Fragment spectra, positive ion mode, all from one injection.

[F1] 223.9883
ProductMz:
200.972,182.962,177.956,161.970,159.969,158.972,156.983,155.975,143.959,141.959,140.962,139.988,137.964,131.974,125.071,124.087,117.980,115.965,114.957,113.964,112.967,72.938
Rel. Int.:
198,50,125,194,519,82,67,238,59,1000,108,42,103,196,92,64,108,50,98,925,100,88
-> Reads as inorganic or metal-containing ion. (p = 0.80). Retention 5.4 min.

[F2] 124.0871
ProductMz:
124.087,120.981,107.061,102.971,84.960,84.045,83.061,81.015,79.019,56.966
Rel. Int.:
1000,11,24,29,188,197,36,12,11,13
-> Tentative composition C6H10N3+. A better scan would help confirm this. Retention 5.3 min.

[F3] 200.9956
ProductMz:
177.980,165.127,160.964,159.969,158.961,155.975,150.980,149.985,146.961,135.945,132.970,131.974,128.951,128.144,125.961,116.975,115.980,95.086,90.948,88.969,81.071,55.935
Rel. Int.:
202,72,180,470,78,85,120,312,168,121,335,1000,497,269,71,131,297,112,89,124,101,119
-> Reads as inorganic or metal-containing ion. (p = 0.80). Retention 5.3 min.

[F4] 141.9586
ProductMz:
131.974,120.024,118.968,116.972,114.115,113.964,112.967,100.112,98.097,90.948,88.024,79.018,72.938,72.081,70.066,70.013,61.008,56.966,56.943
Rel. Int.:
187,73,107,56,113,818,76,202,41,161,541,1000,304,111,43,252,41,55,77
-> Likely iron adduct ion: FeC3H4NO2+. A better scan would help confirm this. (p = 0.95). Retention 5.4 min.

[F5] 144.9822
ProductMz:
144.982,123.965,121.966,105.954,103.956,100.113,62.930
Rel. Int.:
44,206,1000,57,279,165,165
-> Reads as inorganic or metal-containing ion. (p = 0.80). Retention 5.3 min.

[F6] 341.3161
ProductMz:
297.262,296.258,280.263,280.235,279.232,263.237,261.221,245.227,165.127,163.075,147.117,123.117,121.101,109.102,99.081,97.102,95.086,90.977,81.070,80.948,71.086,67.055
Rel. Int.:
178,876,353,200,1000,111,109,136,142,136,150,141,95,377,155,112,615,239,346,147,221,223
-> Tentative composition C20H41N2O2+. This ion alone may not settle the call. (p = 0.63). Retention 5.2 min.
Peaks: 67.055: C5H7+ | 71.086: C5H11+ | 81.070: C6H9+ | 95.086: C7H11+ | 97.102: C7H13+ | 99.081: C6H11O+ | 109.102: C8H13+ | 121.101: C9H13+ | 123.117: C9H15+ | 147.117: C11H15+ loss of C9H26N2O2 | 165.127: C11H17O+ loss of C9H24N2O | 245.227: C18H29+ loss of C2H12N2O2 | 280.263: C18H34NO+ loss of C2H7NO | 296.258: C18H34NO2+ loss of C2H7N

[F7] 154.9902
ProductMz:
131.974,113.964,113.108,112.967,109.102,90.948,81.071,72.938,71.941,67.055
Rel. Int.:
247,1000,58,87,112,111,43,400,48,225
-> Likely iron adduct ion: FeC4H7N2O+. (p = 0.94). Retention 5.3 min.

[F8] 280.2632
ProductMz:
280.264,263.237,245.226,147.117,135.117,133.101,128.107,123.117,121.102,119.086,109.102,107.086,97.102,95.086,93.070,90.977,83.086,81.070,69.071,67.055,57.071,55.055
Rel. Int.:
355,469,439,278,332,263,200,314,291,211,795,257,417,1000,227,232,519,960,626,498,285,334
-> Tentatively the lipid FA 18:2 amide (C18H33NO, [M+H]+). (p = 0.66). Retention 5.4 min.
Peaks: 55.055: C4H7+ | 57.071: C4H9+ | 67.055: C5H7+ | 69.071: C5H9+ | 81.070: C6H9+ loss of C12H25NO | 83.086: C6H11+ loss of C12H23NO | 93.070: C7H9+ loss of C11H25NO | 95.086: C7H11+ loss of C11H23NO | 97.102: C7H13+ loss of C11H21NO | 107.086: C8H11+ loss of C10H23NO | 109.102: C8H13+ loss of C10H21NO | 119.086: C9H11+ loss of C9H23NO | 121.102: C9H13+ loss of C9H21NO | 123.117: C9H15+ loss of C9H19NO | 128.107: C7H14NO+ loss of C11H20 | 133.101: C10H13+ loss of C8H21NO | 135.117: C10H15+ loss of C8H19NO | 147.117: C11H15+ loss of C7H19NO | 245.226: C18H29+ loss of H2O + NH3 | 263.237: C18H31O+ loss of NH3 | 280.264: precursor

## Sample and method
Mass spectrometer: Q Exactive
Study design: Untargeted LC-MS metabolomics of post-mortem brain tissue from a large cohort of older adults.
Run type: blank
Study: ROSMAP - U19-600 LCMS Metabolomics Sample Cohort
Tags: brain
